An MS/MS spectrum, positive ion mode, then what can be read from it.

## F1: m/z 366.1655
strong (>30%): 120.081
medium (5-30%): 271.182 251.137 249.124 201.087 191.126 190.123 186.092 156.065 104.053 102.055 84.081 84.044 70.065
Ion C17H24N3O6+, likely [M+H]+ of C17H23N3O6; structure open. It comes off at 2.6 min.
Chance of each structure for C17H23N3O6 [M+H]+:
  Phe-Glu-Ala, CC(NC(=O)C(CCC(=O)O)NC(=O)C(N)Cc1ccccc1)C(=O)O: 0.06
  Glu-Phe-Ala, CC(NC(=O)C(Cc1ccccc1)NC(=O)C(N)CCC(=O)O)C(=O)O: 0.04
  none of these: 0.90
Peak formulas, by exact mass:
  249.124 = C13H17N2O3+
  201.087 = C8H13N2O4+
  190.123 = C12H16NO+
  186.092 = C12H12NO+
  156.065 = C7H10NO3+
  120.081 = C8H10N+
  102.055 = C4H8NO2+
  84.081 = C5H10N+
  84.044 = C4H6NO+
  70.065 = C4H8N+

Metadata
Sample origin: Amycolatopsis japonicum
Mass spectrometer: Orbitrap ID-X
Preparation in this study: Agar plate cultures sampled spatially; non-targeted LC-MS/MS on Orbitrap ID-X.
Genotype: EDDS gene deletion mutant
Setting: agar plate
Project: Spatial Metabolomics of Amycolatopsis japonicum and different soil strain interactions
